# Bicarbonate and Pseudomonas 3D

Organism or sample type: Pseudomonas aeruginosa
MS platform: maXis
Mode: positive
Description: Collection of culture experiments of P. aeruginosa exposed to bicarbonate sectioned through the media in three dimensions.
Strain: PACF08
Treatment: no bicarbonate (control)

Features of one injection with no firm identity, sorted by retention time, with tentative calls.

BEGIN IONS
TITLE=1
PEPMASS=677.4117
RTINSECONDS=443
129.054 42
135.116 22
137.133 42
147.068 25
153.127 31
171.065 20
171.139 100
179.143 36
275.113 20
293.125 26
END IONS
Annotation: Tentative composition C34H61O13+. A better scan would help confirm this.

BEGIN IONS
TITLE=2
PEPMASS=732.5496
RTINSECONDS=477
133.091 18
180.903 14
184.073 62 C5H15NO4P+
279.215 16 C14H31O5+
282.281 20
489.066 16
589.506 21
591.536 100 C38H71O4+
592.538 52 C34H75NO4P+
593.526 17 C34H74O5P+
END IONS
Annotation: Tentative composition C40H79NO8P+.

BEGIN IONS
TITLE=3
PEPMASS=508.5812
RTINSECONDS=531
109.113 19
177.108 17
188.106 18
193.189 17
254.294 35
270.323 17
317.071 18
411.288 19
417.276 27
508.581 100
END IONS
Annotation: Tentative composition C35H74N+. Much of the strong signal is not assigned to this ion.

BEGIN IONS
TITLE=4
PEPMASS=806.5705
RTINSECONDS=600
146.102 5
146.983 9 C4H4O4P+
184.074 100 C5H15NO4P+
185.078 18
283.996 10 C10H7NO7P+
413.276 8
414.277 8
517.261 5
803.660 9
806.575 12 precursor
END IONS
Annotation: Probably PC 38:6, C46H80NO8P, as [M+H]+.

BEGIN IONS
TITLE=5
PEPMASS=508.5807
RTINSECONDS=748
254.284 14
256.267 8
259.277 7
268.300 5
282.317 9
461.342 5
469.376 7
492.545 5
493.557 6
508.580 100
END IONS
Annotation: Tentative composition C35H74N+.

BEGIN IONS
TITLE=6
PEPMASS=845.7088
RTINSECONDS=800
111.117 10 C8H15+
184.073 100 C5H15NO4P+
185.074 18
265.248 10
283.266 10
322.941 10
365.133 11
613.596 11
661.612 23
662.619 16
END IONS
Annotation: Probably PC O-40:2, C48H94NO7P, as [M+NH4]+.
